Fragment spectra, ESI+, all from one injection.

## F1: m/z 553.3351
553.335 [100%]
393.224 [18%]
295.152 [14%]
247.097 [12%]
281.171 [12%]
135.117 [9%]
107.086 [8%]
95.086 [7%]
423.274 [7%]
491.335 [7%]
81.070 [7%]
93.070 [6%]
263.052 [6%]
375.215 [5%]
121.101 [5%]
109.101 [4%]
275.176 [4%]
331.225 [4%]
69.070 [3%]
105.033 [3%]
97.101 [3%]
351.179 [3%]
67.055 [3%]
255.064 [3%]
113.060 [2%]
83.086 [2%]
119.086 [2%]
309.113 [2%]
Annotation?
Ion C28H50NaO9+, likely [M+Na]+ of C28H50O9; structure open. A better scan would help confirm this. Estimated probability 0.88. It comes off at 6.0 min.
Peak assignments: 67.055 C5H7+; 69.070 C5H9+; 81.070 C6H9+; 83.086 C6H11+; 93.070 C7H9+; 95.086 C7H11+; 97.101 C7H13+; 105.033 C7H5O+; 107.086 C8H11+; 109.101 C8H13+; 113.060 C6H9O2+; 119.086 C9H11+; 247.097 C14H15O4+; 281.171 C14H26NaO4+; 295.152 C14H24NaO5+; 331.225 C19H32NaO3+; 351.179 C17H28NaO6+; 375.215 C20H32NaO5+; 393.224 C20H34NaO6+; 423.274 C24H39O6+; 491.335 C27H48NaO6+ (CH2O3 lost); 553.335 C28H50NaO9+ precursor

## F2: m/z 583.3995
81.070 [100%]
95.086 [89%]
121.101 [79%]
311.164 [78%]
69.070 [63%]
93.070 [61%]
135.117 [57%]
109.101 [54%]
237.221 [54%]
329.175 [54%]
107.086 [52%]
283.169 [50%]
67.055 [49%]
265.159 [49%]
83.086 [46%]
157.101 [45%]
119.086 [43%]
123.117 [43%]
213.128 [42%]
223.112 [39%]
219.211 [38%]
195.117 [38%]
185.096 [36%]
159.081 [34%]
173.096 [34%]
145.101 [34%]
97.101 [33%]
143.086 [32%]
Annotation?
Ion C36H55O6+, likely [M+H]+ of C36H54O6; structure open. Estimated probability 0.78. It comes off at 6.2 min.
Peak assignments: 67.055 C5H7+; 69.070 C5H9+; 81.070 C6H9+; 83.086 C6H11+; 93.070 C7H9+; 95.086 C7H11+; 97.101 C7H13+; 107.086 C8H11+; 109.101 C8H13+; 119.086 C9H11+; 123.117 C9H15+; 143.086 C11H11+; 157.101 C12H13+; 159.081 C11H11O+; 173.096 C12H13O+; 185.096 C13H13O+; 195.117 C15H15+; 213.128 C15H17O+; 219.211 C16H27+; 223.112 C16H15O+; 237.221 C16H29O+; 265.159 C19H21O+; 283.169 C19H23O2+; 311.164 C20H23O3+; 329.175 C20H25O4+

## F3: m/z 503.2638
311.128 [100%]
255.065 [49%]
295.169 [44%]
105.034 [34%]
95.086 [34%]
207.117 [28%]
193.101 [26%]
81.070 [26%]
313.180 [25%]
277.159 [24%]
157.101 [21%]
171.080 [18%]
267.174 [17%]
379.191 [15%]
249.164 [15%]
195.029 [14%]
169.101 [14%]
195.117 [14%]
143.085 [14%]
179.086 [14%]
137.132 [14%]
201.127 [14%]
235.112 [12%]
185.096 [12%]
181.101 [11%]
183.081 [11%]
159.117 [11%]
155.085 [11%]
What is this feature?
Ion formula probably C28H39O8+. Estimated probability 0.89. It comes off at 6.0 min.
Peak assignments: 81.070 C6H9+; 95.086 C7H11+; 105.034 C7H5O+; 137.132 C10H17+; 143.085 C11H11+; 155.085 C12H11+; 157.101 C12H13+; 169.101 C13H13+; 171.080 C12H11O+; 179.086 C14H11+; 181.101 C14H13+; 183.081 C13H11O+; 185.096 C13H13O+; 193.101 C15H13+; 195.029 C9H7O5+; 195.117 C15H15+; 201.127 C14H17O+; 207.117 C16H15+; 235.112 C17H15O+; 249.164 C19H21+; 255.065 C15H11O4+; 267.174 C19H23O+; 277.159 C20H21O+; 295.169 C20H23O2+; 311.128 C19H19O4+; 313.180 C20H25O3+

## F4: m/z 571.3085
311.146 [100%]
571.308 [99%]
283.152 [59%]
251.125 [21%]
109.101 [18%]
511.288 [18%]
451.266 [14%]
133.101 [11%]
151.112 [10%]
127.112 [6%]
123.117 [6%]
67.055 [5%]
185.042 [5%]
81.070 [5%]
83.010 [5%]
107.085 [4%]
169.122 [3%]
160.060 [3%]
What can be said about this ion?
Tentative formulas, best first: C27H48NaO11+ 0.13. Mass differences fit C2H4O2 to 511.288. By mass alone: 151.112 C10H15O+, 127.112 C8H15O+, 123.117 C9H15+, 109.101 C8H13+. It comes off at 6.0 min.

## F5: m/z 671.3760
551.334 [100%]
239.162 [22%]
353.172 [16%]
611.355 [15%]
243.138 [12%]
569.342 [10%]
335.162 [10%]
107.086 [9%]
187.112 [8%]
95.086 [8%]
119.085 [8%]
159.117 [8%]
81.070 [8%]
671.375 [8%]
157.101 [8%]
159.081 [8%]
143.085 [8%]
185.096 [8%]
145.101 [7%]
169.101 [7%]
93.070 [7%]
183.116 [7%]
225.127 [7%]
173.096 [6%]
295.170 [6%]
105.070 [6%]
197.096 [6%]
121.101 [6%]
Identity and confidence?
Ion formula probably C36H56NaO10+. Estimated probability 0.61. It comes off at 6.0 min.
Peak assignments: 81.070 C6H9+; 93.070 C7H9+; 95.086 C7H11+; 105.070 C8H9+; 107.086 C8H11+; 119.085 C9H11+; 143.085 C11H11+; 157.101 C12H13+; 159.081 C11H11O+; 169.101 C13H13+; 173.096 C12H13O+; 183.116 C14H15+; 185.096 C13H13O+; 187.112 C13H15O+; 197.096 C14H13O+; 225.127 C16H17O+; 239.162 C12H24NaO3+; 243.138 C16H19O2+; 295.170 C20H23O2+; 335.162 C20H24NaO3+; 353.172 C20H26NaO4+; 551.334 C32H48NaO6+; 611.355 C34H52NaO8+ (C2H4O2 lost); 671.375 C36H56NaO10+ precursor

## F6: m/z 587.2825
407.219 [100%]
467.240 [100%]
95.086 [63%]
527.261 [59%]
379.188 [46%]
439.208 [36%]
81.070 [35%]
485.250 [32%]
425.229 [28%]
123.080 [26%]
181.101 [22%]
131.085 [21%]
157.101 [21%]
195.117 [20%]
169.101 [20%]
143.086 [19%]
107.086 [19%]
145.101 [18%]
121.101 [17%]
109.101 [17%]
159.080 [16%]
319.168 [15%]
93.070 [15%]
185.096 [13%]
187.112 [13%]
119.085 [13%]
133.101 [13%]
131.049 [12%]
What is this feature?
Ion formula probably C30H44NaO10+. Estimated probability 0.83. It comes off at 6.2 min.
Peak assignments: 81.070 C6H9+; 93.070 C7H9+; 95.086 C7H11+; 107.086 C8H11+; 109.101 C8H13+; 119.085 C9H11+; 123.080 C8H11O+; 131.049 C9H7O+; 131.085 C10H11+; 143.086 C11H11+; 157.101 C12H13+; 159.080 C11H11O+; 169.101 C13H13+; 181.101 C14H13+; 185.096 C13H13O+; 187.112 C13H15O+; 195.117 C15H15+; 379.188 C22H28NaO4+; 407.219 C24H32NaO4+; 425.229 C24H34NaO5+; 439.208 C24H32NaO6+; 467.240 C26H36NaO6+; 485.250 C26H38NaO7+; 527.261 C28H40NaO8+ (C2H4O2 lost)

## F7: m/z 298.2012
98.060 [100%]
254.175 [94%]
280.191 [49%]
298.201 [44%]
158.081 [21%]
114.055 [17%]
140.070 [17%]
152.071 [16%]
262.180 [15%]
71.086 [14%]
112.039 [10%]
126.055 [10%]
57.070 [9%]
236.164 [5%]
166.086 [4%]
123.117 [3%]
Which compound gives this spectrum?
Tentatively penicillenol A2, CCCCCCC(C)C(O)=C1C(=O)C(C(C)O)N(C)C1=O (C16H27NO4, [M+H]+). Estimated probability 0.66. It comes off at 6.0 min.
Peak assignments: 57.070 C4H9+; 71.086 C5H11+; 98.060 C5H8NO+; 112.039 C5H6NO2+; 114.055 C5H8NO2+; 126.055 C6H8NO2+; 140.070 C7H10NO2+; 152.071 C8H10NO2+; 158.081 C7H12NO3+; 236.164 C14H22NO2+ (C2H6O2 lost); 254.175 C14H24NO3+ (C2H4O lost); 262.180 C16H24NO2+ (2 H2O lost); 280.191 C16H26NO3+ (H2O lost); 298.201 C16H28NO4+ precursor
Candidates for C16H27NO4 [M+H]+, with the chance of each: penicillenol A2, CCCCCCC(C)C(O)=C1C(=O)C(C(C)O)N(C)C1=O, p=0.66; not listed, p=0.34

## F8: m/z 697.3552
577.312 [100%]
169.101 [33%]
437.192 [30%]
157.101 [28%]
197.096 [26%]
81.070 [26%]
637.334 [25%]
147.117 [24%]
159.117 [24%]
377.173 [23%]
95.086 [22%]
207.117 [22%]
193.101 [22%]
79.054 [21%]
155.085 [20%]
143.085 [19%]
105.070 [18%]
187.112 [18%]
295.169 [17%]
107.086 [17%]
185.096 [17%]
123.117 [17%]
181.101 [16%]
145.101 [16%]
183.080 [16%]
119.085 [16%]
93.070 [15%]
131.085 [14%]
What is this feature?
Mass differences fit C2H4O2 to 637.334. By mass alone: 155.085 C12H11+, 147.117 C11H15+, 143.085 C11H11+, 131.085 C10H11+, 123.117 C9H15+, 119.085 C9H11+, 107.086 C8H11+, 105.070 C8H9+, 95.086 C7H11+, 93.070 C7H9+, 81.070 C6H9+, 79.054 C6H7+. It comes off at 6.2 min.

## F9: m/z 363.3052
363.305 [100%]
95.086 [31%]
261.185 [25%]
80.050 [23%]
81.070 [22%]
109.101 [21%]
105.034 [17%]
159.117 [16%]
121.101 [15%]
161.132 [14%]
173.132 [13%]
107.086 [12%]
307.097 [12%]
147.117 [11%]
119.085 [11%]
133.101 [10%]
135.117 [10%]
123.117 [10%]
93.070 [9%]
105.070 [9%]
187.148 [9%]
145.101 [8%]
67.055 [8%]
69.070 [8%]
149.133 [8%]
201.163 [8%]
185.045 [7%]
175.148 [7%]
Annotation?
By mass alone: 173.132 C13H17+, 161.132 C12H17+, 149.133 C11H17+, 147.117 C11H15+, 123.117 C9H15+, 119.085 C9H11+, 109.101 C8H13+, 107.086 C8H11+, 105.070 C8H9+, 95.086 C7H11+, 93.070 C7H9+, 81.070 C6H9+, 80.050 C5H6N+, 69.070 C5H9+, 67.055 C5H7+. It comes off at 6.2 min.

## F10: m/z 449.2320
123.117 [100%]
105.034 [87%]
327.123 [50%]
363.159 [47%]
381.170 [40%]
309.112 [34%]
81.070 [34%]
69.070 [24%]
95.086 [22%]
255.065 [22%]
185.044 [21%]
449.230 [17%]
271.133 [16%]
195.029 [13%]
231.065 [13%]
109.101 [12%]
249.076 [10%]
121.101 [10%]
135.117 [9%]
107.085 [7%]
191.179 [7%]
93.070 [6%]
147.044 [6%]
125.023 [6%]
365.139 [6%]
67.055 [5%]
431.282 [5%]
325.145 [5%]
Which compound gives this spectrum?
Ion formula probably C28H33O5+. Estimated probability 0.78. It comes off at 6.1 min.
Peak assignments: 67.055 C5H7+; 69.070 C5H9+; 81.070 C6H9+; 93.070 C7H9+; 95.086 C7H11+; 105.034 C7H5O+; 107.085 C8H11+; 109.101 C8H13+; 123.117 C9H15+; 125.023 C6H5O3+; 147.044 C9H7O2+; 185.044 C8H9O5+; 191.179 C14H23+; 195.029 C9H7O5+; 231.065 C13H11O4+; 249.076 C13H13O5+; 255.065 C15H11O4+; 271.133 C17H19O3+; 309.112 C19H17O4+; 327.123 C19H19O5+; 363.159 C23H23O4+ (C5H10O lost); 365.139 C22H21O5+ (C6H12 lost); 381.170 C23H25O5+ (C5H8 lost); 449.230 C28H33O5+ precursor

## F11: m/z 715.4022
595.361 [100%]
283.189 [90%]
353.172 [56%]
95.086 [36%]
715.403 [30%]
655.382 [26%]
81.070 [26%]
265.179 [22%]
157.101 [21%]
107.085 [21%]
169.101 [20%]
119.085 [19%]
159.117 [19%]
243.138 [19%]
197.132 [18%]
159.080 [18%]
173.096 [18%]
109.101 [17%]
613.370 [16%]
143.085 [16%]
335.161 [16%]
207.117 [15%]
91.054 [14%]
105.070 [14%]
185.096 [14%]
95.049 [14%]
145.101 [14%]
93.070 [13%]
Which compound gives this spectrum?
Ion formula probably C38H60NaO11+. Estimated probability 0.59. It comes off at 6.0 min.
Peak assignments: 81.070 C6H9+; 91.054 C7H7+; 93.070 C7H9+; 95.049 C6H7O+; 95.086 C7H11+; 105.070 C8H9+; 107.085 C8H11+; 109.101 C8H13+; 119.085 C9H11+; 143.085 C11H11+; 157.101 C12H13+; 159.080 C11H11O+; 169.101 C13H13+; 173.096 C12H13O+; 185.096 C13H13O+; 197.132 C15H17+; 207.117 C16H15+; 243.138 C16H19O2+; 283.189 C14H28NaO4+; 335.161 C20H24NaO3+; 353.172 C20H26NaO4+; 595.361 C34H52NaO7+; 613.370 C34H54NaO8+; 655.382 C36H56NaO9+ (C2H4O2 lost); 715.403 C38H60NaO11+ precursor

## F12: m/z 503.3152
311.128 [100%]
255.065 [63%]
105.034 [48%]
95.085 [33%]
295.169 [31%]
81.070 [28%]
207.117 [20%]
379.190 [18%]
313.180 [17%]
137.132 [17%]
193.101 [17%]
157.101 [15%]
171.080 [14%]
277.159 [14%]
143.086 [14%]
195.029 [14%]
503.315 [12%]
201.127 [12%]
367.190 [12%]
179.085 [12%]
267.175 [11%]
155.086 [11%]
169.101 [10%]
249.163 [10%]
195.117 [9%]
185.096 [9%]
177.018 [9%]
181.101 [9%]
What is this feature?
Tentative formulas, best first: C33H43O4+ 0.83. Under C33H43O4+: assigned ions: 379.190 C24H27O4+, 367.190 C23H27O4+, 313.180 C20H25O3+, 311.128 C19H19O4+, 295.169 C20H23O2+, 277.159 C20H21O+, 267.175 C19H23O+, 255.065 C15H11O4+, 249.163 C19H21+, 207.117 C16H15+, 201.127 C14H17O+, 195.117 C15H15+, 193.101 C15H13+, 185.096 C13H13O+, 181.101 C14H13+, 179.085 C14H11+, 177.018 C9H5O4+, 171.080 C12H11O+, 169.101 C13H13+, 157.101 C12H13+, 155.086 C12H11+, 143.086 C11H11+, 137.132 C10H17+, 105.034 C7H5O+, 95.085 C7H11+, 81.070 C6H9+. It comes off at 6.0 min.

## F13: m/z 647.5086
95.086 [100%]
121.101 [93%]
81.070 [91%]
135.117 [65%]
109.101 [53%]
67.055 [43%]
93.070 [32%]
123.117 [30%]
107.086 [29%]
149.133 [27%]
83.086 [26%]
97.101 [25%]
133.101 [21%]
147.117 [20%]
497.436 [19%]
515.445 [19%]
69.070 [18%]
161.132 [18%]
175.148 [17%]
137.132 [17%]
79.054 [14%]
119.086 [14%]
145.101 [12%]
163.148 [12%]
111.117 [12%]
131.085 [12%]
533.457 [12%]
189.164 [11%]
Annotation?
Tentative formulas, best first: C36H71O9+ 0.79. The first would be C36H70O9 as [M+H]+. Under C36H71O9+: fragment formulas: 533.457 C34H61O4+, 515.445 C34H59O3+, 497.436 C34H57O2+, 189.164 C14H21+, 175.148 C13H19+, 163.148 C12H19+, 161.132 C12H17+, 149.133 C11H17+, 147.117 C11H15+, 137.132 C10H17+, 131.085 C10H11+, 123.117 C9H15+, 119.086 C9H11+, 111.117 C8H15+, 109.101 C8H13+, 107.086 C8H11+, 97.101 C7H13+, 95.086 C7H11+, 93.070 C7H9+, 83.086 C6H11+, 81.070 C6H9+, 79.054 C6H7+, 69.070 C5H9+, 67.055 C5H7+. It comes off at 6.0 min.

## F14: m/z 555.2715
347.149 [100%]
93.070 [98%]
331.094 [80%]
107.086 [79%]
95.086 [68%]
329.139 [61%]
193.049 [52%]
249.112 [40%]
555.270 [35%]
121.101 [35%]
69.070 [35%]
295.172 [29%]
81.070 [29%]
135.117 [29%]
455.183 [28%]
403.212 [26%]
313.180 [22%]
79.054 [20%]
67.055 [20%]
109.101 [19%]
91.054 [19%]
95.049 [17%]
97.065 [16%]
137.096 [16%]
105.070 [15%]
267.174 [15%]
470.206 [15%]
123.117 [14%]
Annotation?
Tentative formulas, best first: C28H44O9P+ 0.42. By mass alone: 137.096 C9H13O+, 123.117 C9H15+, 109.101 C8H13+, 107.086 C8H11+, 105.070 C8H9+, 97.065 C6H9O+, 95.086 C7H11+, 95.049 C6H7O+, 93.070 C7H9+, 91.054 C7H7+, 81.070 C6H9+, 79.054 C6H7+, 69.070 C5H9+, 67.055 C5H7+. It comes off at 6.1 min.

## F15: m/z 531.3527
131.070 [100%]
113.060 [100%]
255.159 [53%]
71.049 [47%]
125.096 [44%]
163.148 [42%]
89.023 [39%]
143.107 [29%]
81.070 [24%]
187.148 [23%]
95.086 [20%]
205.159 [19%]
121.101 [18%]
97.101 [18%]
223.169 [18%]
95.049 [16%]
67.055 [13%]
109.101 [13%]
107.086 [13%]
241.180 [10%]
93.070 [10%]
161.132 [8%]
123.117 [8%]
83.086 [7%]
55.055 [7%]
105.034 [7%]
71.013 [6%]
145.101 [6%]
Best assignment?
Ion C28H51O9+, likely [M+H]+ of C28H50O9; structure open. Estimated probability 0.85. It comes off at 6.0 min.
Peak assignments: 55.055 C4H7+; 67.055 C5H7+; 71.013 C3H3O2+; 71.049 C4H7O+; 81.070 C6H9+; 83.086 C6H11+; 89.023 C3H5O3+; 93.070 C7H9+; 95.049 C6H7O+; 95.086 C7H11+; 97.101 C7H13+; 105.034 C7H5O+; 107.086 C8H11+; 109.101 C8H13+; 113.060 C6H9O2+; 123.117 C9H15+; 125.096 C8H13O+; 131.070 C6H11O3+; 143.107 C8H15O2+; 161.132 C12H17+; 163.148 C12H19+; 187.148 C14H19+; 205.159 C14H21O+; 223.169 C14H23O2+; 241.180 C14H25O3+; 255.159 C14H23O4+

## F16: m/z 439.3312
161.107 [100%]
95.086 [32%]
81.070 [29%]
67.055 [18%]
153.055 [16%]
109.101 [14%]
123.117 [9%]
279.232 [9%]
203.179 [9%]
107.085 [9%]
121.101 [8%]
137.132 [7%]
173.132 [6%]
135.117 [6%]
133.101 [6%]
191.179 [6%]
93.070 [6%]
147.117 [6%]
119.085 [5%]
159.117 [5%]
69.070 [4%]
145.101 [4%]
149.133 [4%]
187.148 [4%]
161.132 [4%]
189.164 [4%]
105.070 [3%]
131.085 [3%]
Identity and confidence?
Ion formula probably C28H43N2O2+. Estimated probability 0.54. It comes off at 6.0 min.
Peak assignments: 67.055 C5H7+; 69.070 C5H9+; 81.070 C6H9+; 93.070 C7H9+; 95.086 C7H11+; 107.085 C8H11+; 109.101 C8H13+; 119.085 C9H11+; 123.117 C9H15+; 137.132 C10H17+; 147.117 C11H15+; 149.133 C11H17+; 161.107 C10H13N2+; 173.132 C13H17+; 187.148 C14H19+; 191.179 C14H23+; 203.179 C15H23+; 279.232 C18H31O2+

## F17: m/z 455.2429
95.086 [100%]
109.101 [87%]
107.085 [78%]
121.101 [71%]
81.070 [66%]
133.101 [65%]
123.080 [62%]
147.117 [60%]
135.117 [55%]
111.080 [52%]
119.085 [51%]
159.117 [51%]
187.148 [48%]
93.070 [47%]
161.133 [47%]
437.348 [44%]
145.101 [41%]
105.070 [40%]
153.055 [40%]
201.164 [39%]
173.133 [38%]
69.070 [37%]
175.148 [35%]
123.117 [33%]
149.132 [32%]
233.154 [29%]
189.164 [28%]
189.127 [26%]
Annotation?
Ion formula probably C27H35O6+. Another ion of the same compound would help confirm this. Estimated probability 0.80. It comes off at 6.1 min.
Peak assignments: 69.070 C5H9+; 81.070 C6H9+; 93.070 C7H9+; 95.086 C7H11+; 105.070 C8H9+; 107.085 C8H11+; 109.101 C8H13+; 111.080 C7H11O+; 119.085 C9H11+; 123.080 C8H11O+; 123.117 C9H15+; 147.117 C11H15+; 149.132 C11H17+; 153.055 C8H9O3+; 161.133 C12H17+; 173.133 C13H17+; 175.148 C13H19+; 187.148 C14H19+; 189.127 C13H17O+; 189.164 C14H21+; 201.164 C15H21+; 233.154 C15H21O2+

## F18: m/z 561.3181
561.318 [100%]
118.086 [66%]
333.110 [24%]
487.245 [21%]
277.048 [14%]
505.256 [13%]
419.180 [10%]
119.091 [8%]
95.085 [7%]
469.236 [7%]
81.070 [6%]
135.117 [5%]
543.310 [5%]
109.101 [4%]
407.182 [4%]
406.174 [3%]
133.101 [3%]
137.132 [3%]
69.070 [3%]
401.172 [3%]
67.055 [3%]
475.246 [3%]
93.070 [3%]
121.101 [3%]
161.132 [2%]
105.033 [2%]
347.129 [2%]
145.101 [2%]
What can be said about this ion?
Mass differences fit C4H8 to 505.256. By mass alone: 118.086 C5H12NO2+, 109.101 C8H13+, 95.085 C7H11+, 81.070 C6H9+. It comes off at 6.1 min.

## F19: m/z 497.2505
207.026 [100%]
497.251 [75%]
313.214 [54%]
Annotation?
Ion formula probably C27H38NaO7+. Estimated probability 0.68. It comes off at 6.2 min.
Peak assignments: 207.026 C8H8NaO5+; 313.214 C19H30NaO2+; 497.251 C27H38NaO7+ precursor

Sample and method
Source given for the study: environmental samples
Acquired on: Q Exactive
Preparation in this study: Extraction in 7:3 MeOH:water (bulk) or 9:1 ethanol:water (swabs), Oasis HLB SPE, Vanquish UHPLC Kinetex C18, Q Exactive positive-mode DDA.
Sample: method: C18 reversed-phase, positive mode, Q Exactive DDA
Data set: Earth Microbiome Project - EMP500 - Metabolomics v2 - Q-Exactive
